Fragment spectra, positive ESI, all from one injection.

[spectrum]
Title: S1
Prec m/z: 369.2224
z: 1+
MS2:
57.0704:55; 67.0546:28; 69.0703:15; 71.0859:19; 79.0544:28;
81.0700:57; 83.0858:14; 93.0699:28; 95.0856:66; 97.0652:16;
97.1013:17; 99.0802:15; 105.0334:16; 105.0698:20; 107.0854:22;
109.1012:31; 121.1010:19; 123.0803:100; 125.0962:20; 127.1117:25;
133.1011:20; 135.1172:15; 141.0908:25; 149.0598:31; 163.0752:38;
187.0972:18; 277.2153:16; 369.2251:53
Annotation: Low-mass fragments fit 135.1172 C10H15+, 133.1011 C10H13+, 121.1010 C9H13+, 109.1012 C8H13+, 107.0854 C8H11+, 105.0698 C8H9+, 97.1013 C7H13+, 95.0856 C7H11+, 93.0699 C7H9+, 83.0858 C6H11+, 81.0700 C6H9+, 79.0544 C6H7+, 71.0859 C5H11+, 69.0703 C5H9+, 67.0546 C5H7+, 57.0704 C4H9+. Formula: undetermined. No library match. Elutes at 3.8 min.

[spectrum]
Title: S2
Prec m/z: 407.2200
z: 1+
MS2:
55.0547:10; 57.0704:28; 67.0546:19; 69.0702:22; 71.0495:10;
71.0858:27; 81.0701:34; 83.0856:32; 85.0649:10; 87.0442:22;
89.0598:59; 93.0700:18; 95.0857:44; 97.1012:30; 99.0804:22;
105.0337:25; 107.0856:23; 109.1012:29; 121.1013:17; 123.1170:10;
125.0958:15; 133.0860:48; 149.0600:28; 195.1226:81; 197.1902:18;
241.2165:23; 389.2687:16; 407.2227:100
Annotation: Low-mass fragments fit 123.1170 C9H15+, 121.1013 C9H13+, 109.1012 C8H13+, 107.0856 C8H11+, 97.1012 C7H13+, 95.0857 C7H11+, 93.0700 C7H9+, 89.0598 C4H9O2+, 87.0442 C4H7O2+, 83.0856 C6H11+, 81.0701 C6H9+, 71.0858 C5H11+, 69.0702 C5H9+, 67.0546 C5H7+, 57.0704 C4H9+, 55.0547 C4H7+. Possible markers: 89.0598 (polyethylene glycol unit). Tentative formulas, best first: C19H36O7P+, score 0.19. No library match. Elutes at 4.0 min.

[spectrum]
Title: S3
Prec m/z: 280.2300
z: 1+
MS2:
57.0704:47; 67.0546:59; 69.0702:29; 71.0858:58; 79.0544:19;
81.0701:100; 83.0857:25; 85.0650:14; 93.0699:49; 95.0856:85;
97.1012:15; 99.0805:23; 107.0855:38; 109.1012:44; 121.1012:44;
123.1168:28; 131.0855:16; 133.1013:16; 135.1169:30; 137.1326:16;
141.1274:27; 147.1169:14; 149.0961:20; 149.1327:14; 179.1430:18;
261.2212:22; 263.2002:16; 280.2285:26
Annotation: Low-mass fragments fit 79.0544 C6H7+, 71.0858 C5H11+, 69.0702 C5H9+, 67.0546 C5H7+, 57.0704 C4H9+. Formula: undetermined. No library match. Elutes at 4.0 min.

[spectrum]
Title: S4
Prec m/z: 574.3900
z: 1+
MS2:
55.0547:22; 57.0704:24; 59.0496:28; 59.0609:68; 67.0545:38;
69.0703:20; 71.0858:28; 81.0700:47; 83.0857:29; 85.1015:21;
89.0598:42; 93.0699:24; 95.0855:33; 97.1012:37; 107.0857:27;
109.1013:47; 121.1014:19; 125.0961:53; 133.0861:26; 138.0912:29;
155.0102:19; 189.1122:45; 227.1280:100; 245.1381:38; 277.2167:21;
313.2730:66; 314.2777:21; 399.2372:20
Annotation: Low-mass fragments fit 121.1014 C9H13+, 109.1013 C8H13+, 107.0857 C8H11+, 97.1012 C7H13+, 95.0855 C7H11+, 93.0699 C7H9+, 89.0598 C4H9O2+, 85.1015 C6H13+, 83.0857 C6H11+, 81.0700 C6H9+, 71.0858 C5H11+, 69.0703 C5H9+, 67.0545 C5H7+, 59.0609 C2H7N2+, 59.0496 C3H7O+, 57.0704 C4H9+, 55.0547 C4H7+. Possible markers: 89.0598 (polyethylene glycol unit). Formula: undetermined. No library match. Elutes at 4.0 min.

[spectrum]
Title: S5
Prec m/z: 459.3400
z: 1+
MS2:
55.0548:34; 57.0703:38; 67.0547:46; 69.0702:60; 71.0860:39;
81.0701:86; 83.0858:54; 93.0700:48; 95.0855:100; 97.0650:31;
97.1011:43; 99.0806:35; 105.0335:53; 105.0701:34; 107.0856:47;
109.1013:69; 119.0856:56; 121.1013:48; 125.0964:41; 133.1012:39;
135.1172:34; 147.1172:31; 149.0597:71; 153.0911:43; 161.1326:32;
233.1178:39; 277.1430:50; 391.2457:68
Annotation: Low-mass fragments fit 161.1326 C12H17+, 147.1172 C11H15+, 135.1172 C10H15+, 133.1012 C10H13+, 121.1013 C9H13+, 119.0856 C9H11+, 109.1013 C8H13+, 107.0856 C8H11+, 105.0701 C8H9+, 97.1011 C7H13+, 95.0855 C7H11+, 93.0700 C7H9+, 83.0858 C6H11+, 81.0701 C6H9+, 71.0860 C5H11+, 69.0702 C5H9+, 67.0547 C5H7+, 57.0703 C4H9+, 55.0548 C4H7+. Formula: undetermined. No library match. Elutes at 4.1 min.

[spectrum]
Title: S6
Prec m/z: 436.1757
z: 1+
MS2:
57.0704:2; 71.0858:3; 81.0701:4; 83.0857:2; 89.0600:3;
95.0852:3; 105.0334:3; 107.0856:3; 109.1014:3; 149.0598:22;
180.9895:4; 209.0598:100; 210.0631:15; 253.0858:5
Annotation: C25H26NO6+; most likely C25H22O6 as [M+NH4]+. No structure assigned. Estimated probability 0.83. Elutes at 4.1 min.
Chance of each structure for C25H22O6 [M+NH4]+: O=C(OCCOCCOC(=O)c1ccccc1C(=O)c1ccccc1)c1ccccc1 (in silico) 0.22; something else 0.78
Peak assignments: 149.0598 C9H9O2+; 209.0598 C14H9O2+; 253.0858 C16H13O3+ (C9H13NO3 lost)

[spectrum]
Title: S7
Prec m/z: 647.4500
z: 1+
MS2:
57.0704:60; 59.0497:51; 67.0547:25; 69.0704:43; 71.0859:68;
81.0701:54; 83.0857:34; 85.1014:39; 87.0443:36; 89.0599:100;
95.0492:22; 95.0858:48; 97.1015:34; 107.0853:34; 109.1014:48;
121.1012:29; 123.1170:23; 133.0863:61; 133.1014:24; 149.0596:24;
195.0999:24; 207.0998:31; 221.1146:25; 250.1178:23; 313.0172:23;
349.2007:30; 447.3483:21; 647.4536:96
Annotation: Low-mass fragments fit 133.1014 C10H13+, 123.1170 C9H15+, 121.1012 C9H13+, 109.1014 C8H13+, 107.0853 C8H11+, 97.1015 C7H13+, 95.0858 C7H11+, 89.0599 C4H9O2+, 87.0443 C4H7O2+, 85.1014 C6H13+, 83.0857 C6H11+, 81.0701 C6H9+, 71.0859 C5H11+, 69.0704 C5H9+, 67.0547 C5H7+, 59.0497 C3H7O+, 57.0704 C4H9+. Possible markers: 89.0599 (polyethylene glycol unit). Tentative formulas, best first: C38H63O8+, score 0.36; C36H64NaO8+, score 0.19. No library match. Elutes at 5.3 min.

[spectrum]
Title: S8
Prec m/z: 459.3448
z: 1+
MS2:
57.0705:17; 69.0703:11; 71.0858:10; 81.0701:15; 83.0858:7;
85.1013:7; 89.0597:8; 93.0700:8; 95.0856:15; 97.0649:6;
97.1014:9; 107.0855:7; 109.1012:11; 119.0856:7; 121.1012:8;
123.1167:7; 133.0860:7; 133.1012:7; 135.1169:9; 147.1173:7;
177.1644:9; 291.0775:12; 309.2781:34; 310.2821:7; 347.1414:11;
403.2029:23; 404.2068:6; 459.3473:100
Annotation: Low-mass fragments fit 147.1173 C11H15+, 135.1169 C10H15+, 133.1012 C10H13+, 123.1167 C9H15+, 121.1012 C9H13+, 119.0856 C9H11+, 109.1012 C8H13+, 107.0855 C8H11+, 97.1014 C7H13+, 95.0856 C7H11+, 93.0700 C7H9+, 89.0597 C4H9O2+, 85.1013 C6H13+, 83.0858 C6H11+, 81.0701 C6H9+, 71.0858 C5H11+, 69.0703 C5H9+, 57.0705 C4H9+. Possible markers: 89.0597 (polyethylene glycol unit). Formula: undetermined. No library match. Elutes at 5.4 min.

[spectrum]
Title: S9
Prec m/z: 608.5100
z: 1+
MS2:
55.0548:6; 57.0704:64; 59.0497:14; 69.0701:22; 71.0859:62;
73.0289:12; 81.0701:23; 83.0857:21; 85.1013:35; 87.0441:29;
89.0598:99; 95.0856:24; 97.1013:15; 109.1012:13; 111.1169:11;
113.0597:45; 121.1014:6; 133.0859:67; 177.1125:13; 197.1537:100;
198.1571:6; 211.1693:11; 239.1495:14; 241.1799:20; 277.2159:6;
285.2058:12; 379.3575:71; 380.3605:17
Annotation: Low-mass fragments fit 121.1014 C9H13+, 111.1169 C8H15+, 109.1012 C8H13+, 97.1013 C7H13+, 95.0856 C7H11+, 89.0598 C4H9O2+, 87.0441 C4H7O2+, 85.1013 C6H13+, 83.0857 C6H11+, 81.0701 C6H9+, 73.0289 C3H5O2+, 71.0859 C5H11+, 69.0701 C5H9+, 59.0497 C3H7O+, 57.0704 C4H9+, 55.0548 C4H7+. Possible markers: 89.0598 (polyethylene glycol unit). Tentative formulas, best first: C33H70NO8+, score 0.40. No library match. Elutes at 5.6 min.

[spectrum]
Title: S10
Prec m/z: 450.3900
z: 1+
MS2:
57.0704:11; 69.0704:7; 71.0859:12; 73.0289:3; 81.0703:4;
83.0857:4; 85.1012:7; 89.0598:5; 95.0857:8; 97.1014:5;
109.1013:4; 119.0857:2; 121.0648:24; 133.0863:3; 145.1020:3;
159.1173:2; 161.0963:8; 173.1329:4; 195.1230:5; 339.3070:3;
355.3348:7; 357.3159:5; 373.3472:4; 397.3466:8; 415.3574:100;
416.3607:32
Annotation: Ion formula probably C28H52NO3+. This scan alone may not settle the call. Estimated probability 0.61. Elutes at 5.6 min.
Peak assignments: 57.0704 C4H9+; 69.0704 C5H9+; 71.0859 C5H11+; 81.0703 C6H9+; 83.0857 C6H11+; 85.1012 C6H13+; 95.0857 C7H11+; 97.1014 C7H13+; 109.1013 C8H13+; 121.0648 C8H9O+; 161.0963 C11H13O+; 173.1329 C13H17+; 355.3348 C26H43+ (C2H9NO3 lost); 357.3159 C25H41O+ (C3H11NO2 lost); 397.3466 C28H45O+ (2 H2O + NH3 lost); 415.3574 C28H47O2+ (H2O + NH3 lost)

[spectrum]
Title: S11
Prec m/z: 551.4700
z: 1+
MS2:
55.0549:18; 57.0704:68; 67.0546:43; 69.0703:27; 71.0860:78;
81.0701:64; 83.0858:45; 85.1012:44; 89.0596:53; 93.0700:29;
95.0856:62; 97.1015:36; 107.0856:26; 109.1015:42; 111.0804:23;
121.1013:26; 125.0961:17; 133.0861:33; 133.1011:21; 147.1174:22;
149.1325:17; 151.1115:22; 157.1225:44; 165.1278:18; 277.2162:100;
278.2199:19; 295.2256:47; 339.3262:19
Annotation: Low-mass fragments fit 149.1325 C11H17+, 147.1174 C11H15+, 133.1011 C10H13+, 121.1013 C9H13+, 109.1015 C8H13+, 107.0856 C8H11+, 97.1015 C7H13+, 95.0856 C7H11+, 93.0700 C7H9+, 89.0596 C4H9O2+, 85.1012 C6H13+, 83.0858 C6H11+, 81.0701 C6H9+, 71.0860 C5H11+, 69.0703 C5H9+, 67.0546 C5H7+, 57.0704 C4H9+, 55.0549 C4H7+. Possible markers: 89.0596 (polyethylene glycol unit). Formula: undetermined. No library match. Elutes at 5.7 min.

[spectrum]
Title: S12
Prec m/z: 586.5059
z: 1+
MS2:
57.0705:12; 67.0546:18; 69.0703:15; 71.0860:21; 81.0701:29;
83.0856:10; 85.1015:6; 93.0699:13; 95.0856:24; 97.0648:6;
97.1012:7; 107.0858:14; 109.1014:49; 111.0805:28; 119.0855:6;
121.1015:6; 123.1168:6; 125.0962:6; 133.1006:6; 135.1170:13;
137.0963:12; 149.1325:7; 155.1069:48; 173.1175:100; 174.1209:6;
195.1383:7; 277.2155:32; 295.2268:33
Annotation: Ion formula probably C34H68NO6+. The call may need more than this one scan. Estimated probability 0.53. Elutes at 5.8 min.
Peak assignments: 57.0705 C4H9+; 67.0546 C5H7+; 69.0703 C5H9+; 71.0860 C5H11+; 81.0701 C6H9+; 83.0856 C6H11+; 85.1015 C6H13+; 93.0699 C7H9+; 95.0856 C7H11+; 97.0648 C6H9O+; 97.1012 C7H13+; 107.0858 C8H11+; 109.1014 C8H13+; 111.0805 C7H11O+; 119.0855 C9H11+; 121.1015 C9H13+; 123.1168 C9H15+; 125.0962 C8H13O+; 133.1006 C10H13+; 135.1170 C10H15+; 137.0963 C9H13O+; 149.1325 C11H17+; 155.1069 C9H15O2+; 173.1175 C9H17O3+; 195.1383 C12H19O2+; 277.2155 C18H29O2+; 295.2268 C18H31O3+

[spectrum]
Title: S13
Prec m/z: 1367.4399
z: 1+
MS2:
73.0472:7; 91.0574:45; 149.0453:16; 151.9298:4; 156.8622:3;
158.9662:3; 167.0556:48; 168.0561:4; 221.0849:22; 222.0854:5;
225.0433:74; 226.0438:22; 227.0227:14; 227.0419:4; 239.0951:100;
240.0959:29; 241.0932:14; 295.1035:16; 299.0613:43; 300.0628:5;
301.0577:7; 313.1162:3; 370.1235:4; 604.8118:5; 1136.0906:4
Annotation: Reads as siloxane background ion. Estimated probability 0.95. Elutes at 6.2 min.

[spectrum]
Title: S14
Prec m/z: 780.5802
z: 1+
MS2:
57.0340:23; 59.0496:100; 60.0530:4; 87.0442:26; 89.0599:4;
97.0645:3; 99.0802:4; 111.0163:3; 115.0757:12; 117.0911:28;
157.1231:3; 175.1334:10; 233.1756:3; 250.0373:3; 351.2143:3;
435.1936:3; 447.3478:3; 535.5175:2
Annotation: Low-mass fragments fit 87.0442 C4H7O2+, 59.0496 C3H7O+, 57.0340 C3H5O+. Formula: undetermined. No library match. Elutes at 6.4 min.

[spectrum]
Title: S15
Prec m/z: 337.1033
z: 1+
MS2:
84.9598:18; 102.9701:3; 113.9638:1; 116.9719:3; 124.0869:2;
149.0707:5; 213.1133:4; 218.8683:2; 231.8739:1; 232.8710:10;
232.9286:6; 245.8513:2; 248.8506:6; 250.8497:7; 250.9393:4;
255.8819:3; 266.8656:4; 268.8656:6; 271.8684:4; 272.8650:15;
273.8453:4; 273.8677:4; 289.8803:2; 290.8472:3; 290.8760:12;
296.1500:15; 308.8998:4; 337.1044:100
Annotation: Ion formula probably C18H18NaO5+. This ion alone may not settle the call. Elutes at 7.8 min.

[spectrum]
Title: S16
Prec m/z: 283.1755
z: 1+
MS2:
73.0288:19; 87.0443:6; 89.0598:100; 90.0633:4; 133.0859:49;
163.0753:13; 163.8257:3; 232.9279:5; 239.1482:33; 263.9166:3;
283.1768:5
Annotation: [M+H]+ of C12H26O7; probably Hexaethylene glycol, OCCOCCOCCOCCOCCOCCO or a near isomer. Estimated probability 0.84. Elutes at 8.7 min.
Chance of each structure for C12H26O7 [M+H]+: Hexaethylene glycol, OCCOCCOCCOCCOCCOCCO 0.44; something else 0.56
Peak assignments: 73.0288 C3H5O2+; 87.0443 C4H7O2+ (C8H20O5 lost); 89.0598 C4H9O2+ (C8H18O5 lost); 133.0859 C6H13O3+ (C6H14O4 lost); 239.1482 C10H23O6+ (C2H4O lost); 283.1768 C12H27O7+ precursor

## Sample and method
Source: Homo sapiens
MS platform: Q Exactive
This injection: time: day 3; extract: ethanol-water (9:1); method: C18 reverse phase, positive ESI, Q Exactive; material: oral cavity swab
Repository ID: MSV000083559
